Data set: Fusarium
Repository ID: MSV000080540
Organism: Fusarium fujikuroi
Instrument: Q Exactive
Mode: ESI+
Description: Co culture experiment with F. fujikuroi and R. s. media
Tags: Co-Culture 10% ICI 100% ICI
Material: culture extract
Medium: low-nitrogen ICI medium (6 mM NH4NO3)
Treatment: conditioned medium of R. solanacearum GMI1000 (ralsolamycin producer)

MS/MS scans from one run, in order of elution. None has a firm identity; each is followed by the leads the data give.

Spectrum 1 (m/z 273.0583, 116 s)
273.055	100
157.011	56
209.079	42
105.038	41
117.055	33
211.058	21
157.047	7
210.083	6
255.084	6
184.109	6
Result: Small ions: 117.055 C5H9O3+.

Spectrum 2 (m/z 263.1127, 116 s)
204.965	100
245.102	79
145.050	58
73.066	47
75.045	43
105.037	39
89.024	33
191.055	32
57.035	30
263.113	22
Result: Losses from the precursor: H2O to 245.102. Small ions: 89.024 C3H5O3+, 75.045 C3H7O2+, 73.066 C4H9O+.

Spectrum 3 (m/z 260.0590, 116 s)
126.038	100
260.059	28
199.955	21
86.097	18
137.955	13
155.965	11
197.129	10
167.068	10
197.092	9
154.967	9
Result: Ranked ion formulas (unconfirmed): C10H14NO5S+ (score 0.20, explains 43%). Small ions: 86.097 C5H12N+. Possible markers: 86.097 (leucine or isoleucine immonium).

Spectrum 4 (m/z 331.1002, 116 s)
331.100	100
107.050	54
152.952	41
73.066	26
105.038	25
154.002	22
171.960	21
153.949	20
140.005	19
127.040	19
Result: Small ions: 127.040 C6H7O3+, 107.050 C7H7O+, 73.066 C4H9O+.

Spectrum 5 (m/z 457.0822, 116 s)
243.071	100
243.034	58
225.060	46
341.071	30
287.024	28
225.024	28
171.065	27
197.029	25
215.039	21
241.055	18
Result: No confident match or formula.

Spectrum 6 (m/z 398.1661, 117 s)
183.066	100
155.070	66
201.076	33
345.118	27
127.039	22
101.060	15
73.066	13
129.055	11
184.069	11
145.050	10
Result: Small ions: 129.055 C6H9O3+, 127.039 C6H7O3+, 101.060 C5H9O2+, 73.066 C4H9O+.

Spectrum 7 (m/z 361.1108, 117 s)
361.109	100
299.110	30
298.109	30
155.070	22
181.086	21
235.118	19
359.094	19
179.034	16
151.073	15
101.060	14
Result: Small ions: 101.060 C5H9O2+.

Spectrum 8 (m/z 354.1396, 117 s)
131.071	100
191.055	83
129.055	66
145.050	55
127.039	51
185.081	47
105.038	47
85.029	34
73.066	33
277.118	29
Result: Best ion formula, uncertain: C13H24NO10+. Confidence 0.79.
Fragment ions: m/z 73.066 C4H9O+ | m/z 85.029 C4H5O2+ | m/z 127.039 C6H7O3+ | m/z 129.055 C6H9O3+ | m/z 131.071 C6H11O3+ | m/z 145.050 C6H9O4+ | m/z 185.081 C9H13O4+ | m/z 191.055 C7H11O6+

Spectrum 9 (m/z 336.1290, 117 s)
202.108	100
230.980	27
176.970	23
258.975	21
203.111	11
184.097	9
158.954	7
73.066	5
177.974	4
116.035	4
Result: Best ion formula, uncertain: C13H22NO9+. Confidence 0.65.
Fragment ions: m/z 73.066 C4H9O+ | m/z 184.097 C9H14NO3+ | m/z 202.108 C9H16NO4+

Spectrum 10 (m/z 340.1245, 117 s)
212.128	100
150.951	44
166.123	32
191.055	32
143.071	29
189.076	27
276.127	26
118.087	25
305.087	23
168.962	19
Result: Best ion formula, uncertain: C12H22NO10+. This scan alone may not settle the call. Confidence 0.85.
Fragment ions: m/z 143.071 C7H11O3+ | m/z 166.123 C10H16NO+ | m/z 168.962 C2HO9+ | m/z 189.076 C8H13O5+ | m/z 191.055 C7H11O6+ | m/z 305.087 C12H17O9+ (loss of H2O + NH3)

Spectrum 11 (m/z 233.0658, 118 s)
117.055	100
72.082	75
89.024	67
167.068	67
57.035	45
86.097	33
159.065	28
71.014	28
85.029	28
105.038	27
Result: Losses from the precursor: C2H2O3 to 159.065, C6H10O5 to 71.014, C6H8O6 to 57.035. Small ions: 117.055 C5H9O3+, 89.024 C3H5O3+, 85.029 C4H5O2+, 71.014 C3H3O2+.

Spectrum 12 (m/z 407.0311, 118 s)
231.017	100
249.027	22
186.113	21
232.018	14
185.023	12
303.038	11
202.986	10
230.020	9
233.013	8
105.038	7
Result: Ranked ion formulas (unconfirmed): C14H16ClN2O8S+ (score 0.18, explains 97%).

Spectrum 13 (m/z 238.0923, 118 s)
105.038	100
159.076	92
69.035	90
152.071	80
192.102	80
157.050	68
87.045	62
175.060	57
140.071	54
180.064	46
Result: Small ions: 159.076 C6H11N2O3+, 87.045 C4H7O2+, 69.035 C4H5O+.

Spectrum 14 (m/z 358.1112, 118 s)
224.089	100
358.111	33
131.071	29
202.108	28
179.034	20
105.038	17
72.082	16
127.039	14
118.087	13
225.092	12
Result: Best ion formula, uncertain: C15H20NO9+. This scan alone may not settle the call. Confidence 0.58.
Fragment ions: m/z 72.082 C4H10N+ | m/z 118.087 C5H12NO2+ | m/z 127.039 C6H7O3+ | m/z 131.071 C6H11O3+ | m/z 179.034 C9H7O4+ | m/z 202.108 C9H16NO4+ | m/z 358.111 C15H20NO9+ (precursor)

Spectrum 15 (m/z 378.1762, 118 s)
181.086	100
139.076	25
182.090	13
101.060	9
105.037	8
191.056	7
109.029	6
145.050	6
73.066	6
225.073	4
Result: Likely formula C16H24O9 ([M+NH4]+, ion C16H28NO9+). Confidence 0.78.
Fragment ions: m/z 73.066 C4H9O+ | m/z 101.060 C5H9O2+ | m/z 109.029 C6H5O2+ | m/z 139.076 C8H11O2+ | m/z 145.050 C6H9O4+ | m/z 181.086 C10H13O3+ | m/z 191.056 C7H11O6+

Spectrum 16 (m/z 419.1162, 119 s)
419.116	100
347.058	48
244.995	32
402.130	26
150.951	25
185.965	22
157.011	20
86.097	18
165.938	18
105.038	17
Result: Small ions: 86.097 C5H12N+. Possible markers: 86.097 (leucine or isoleucine immonium).

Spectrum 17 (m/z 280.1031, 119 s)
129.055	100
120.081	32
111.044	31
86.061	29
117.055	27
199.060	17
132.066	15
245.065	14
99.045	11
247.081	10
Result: Best ion formula, uncertain: C10H18NO8+. This scan alone may not settle the call. Confidence 0.60.
Fragment ions: m/z 99.045 C5H7O2+ | m/z 111.044 C6H7O2+ | m/z 117.055 C5H9O3+ | m/z 129.055 C6H9O3+ | m/z 199.060 C9H11O5+ (loss of CH7NO3) | m/z 245.065 C10H13O7+ (loss of H2O + NH3)

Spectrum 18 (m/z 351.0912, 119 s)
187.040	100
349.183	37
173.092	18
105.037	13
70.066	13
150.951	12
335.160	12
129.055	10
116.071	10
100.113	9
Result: Small ions: 173.092 C7H13N2O3+, 129.055 C6H9O3+, 116.071 C5H10NO2+, 100.113 C6H14N+, 70.066 C4H8N+.

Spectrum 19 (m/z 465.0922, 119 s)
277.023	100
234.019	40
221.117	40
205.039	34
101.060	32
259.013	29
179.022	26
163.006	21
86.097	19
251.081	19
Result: Small ions: 101.060 C5H9O2+, 86.097 C5H12N+. Possible markers: 86.097 (leucine or isoleucine immonium).

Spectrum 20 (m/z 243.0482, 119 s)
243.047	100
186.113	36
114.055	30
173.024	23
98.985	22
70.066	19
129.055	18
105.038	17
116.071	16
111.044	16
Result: Small ions: 129.055 C6H9O3+, 111.044 C6H7O2+.

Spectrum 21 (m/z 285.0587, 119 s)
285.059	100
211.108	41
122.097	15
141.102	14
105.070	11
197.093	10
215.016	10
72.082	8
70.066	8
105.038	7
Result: Small ions: 105.070 C8H9+, 72.082 C4H10N+, 70.066 C4H8N+. Possible markers: 70.066 (proline immonium).

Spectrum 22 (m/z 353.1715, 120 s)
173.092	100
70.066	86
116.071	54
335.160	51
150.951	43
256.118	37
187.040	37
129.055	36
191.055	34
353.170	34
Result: Ranked ion formulas (unconfirmed): C17H25N2O6+ (score 0.49, explains 82%). Small ions: 173.092 C7H13N2O3+, 129.055 C6H9O3+, 116.071 C5H10NO2+, 70.066 C4H8N+. Possible markers: 70.066 (proline immonium).

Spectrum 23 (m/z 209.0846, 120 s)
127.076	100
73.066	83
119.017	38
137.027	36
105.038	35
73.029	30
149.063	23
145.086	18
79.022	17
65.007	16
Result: Best ion formula, uncertain: C8H17O4S+. Confidence 0.51.
Fragment ions: m/z 65.007 CH5OS+ | m/z 73.029 C3H5O2+ | m/z 73.066 C4H9O+ | m/z 79.022 C2H7OS+ | m/z 105.038 C4H9OS+ | m/z 119.017 C4H7O2S+ (loss of C4H10O2) | m/z 127.076 C7H11O2+ (loss of CH6O2S) | m/z 137.027 C4H9O3S+ (loss of C4H8O) | m/z 145.086 C7H13O3+ (loss of CH4OS) | m/z 149.063 C6H13O2S+ (loss of C2H4O2)

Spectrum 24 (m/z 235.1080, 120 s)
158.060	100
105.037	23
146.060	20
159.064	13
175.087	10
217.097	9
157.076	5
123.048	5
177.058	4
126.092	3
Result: Tentatively Bacilsubteramide A, CC(=O)NCCC1(O)C(=O)Nc2ccccc21 (C12H14N2O3, [M+H]+). Confidence 0.69.
Structure candidates for C12H14N2O3 [M+H]+, most likely first: Bacilsubteramide A, CC(=O)NCCC1(O)C(=O)Nc2ccccc21: 0.69 | something else: 0.31
Fragment ions: m/z 146.060 C9H8NO+ (loss of C3H7NO2) | m/z 157.076 C10H9N2+ (loss of C2H6O3) | m/z 158.060 C10H8NO+ (loss of C2H7NO2) | m/z 175.087 C10H11N2O+ (loss of C2H4O2) | m/z 217.097 C12H13N2O2+ (loss of H2O)

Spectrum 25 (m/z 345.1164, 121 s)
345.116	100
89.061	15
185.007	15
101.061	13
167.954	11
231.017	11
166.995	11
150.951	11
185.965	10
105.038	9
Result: Small ions: 101.061 C5H9O2+, 89.061 C4H9O2+. Possible markers: 89.061 (polyethylene glycol unit).

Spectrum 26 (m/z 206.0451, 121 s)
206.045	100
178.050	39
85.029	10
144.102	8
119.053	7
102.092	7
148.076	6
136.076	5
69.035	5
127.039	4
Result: Ranked ion formulas (unconfirmed): C10H8NO4+ (score 0.60, explains 45%). If right, neutral C10H7NO4, [M+H]+. Under C10H8NO4+: fragment formulas: 178.050 C9H8NO3+, 85.029 C4H5O2+, 69.035 C4H5O+. Losses from the precursor: CO to 178.050.

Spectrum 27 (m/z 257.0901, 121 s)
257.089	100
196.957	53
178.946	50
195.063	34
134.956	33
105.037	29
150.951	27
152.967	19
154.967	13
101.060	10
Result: The ion is C12H14N2NaO3+. Another ion of the same compound would help confirm this. Some main peaks are unassigned, so the spectrum may be mixed.

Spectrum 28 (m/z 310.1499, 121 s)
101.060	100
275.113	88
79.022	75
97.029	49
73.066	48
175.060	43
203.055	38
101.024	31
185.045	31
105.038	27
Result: Likely formula C12H20O8 ([M+NH4]+, ion C12H24NO8+). Confidence 0.76.
Fragment ions: m/z 73.066 C4H9O+ | m/z 97.029 C5H5O2+ | m/z 101.024 C4H5O3+ | m/z 101.060 C5H9O2+ | m/z 175.060 C7H11O5+ | m/z 275.113 C12H19O7+ (loss of H2O + NH3)

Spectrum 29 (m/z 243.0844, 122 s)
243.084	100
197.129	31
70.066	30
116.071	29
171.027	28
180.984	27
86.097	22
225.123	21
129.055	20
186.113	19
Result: Small ions: 129.055 C6H9O3+, 70.066 C4H8N+. Possible markers: 70.066 (proline immonium).

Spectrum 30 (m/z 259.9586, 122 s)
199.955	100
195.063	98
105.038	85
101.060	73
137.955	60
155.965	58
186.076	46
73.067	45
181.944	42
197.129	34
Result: No confident match or formula.
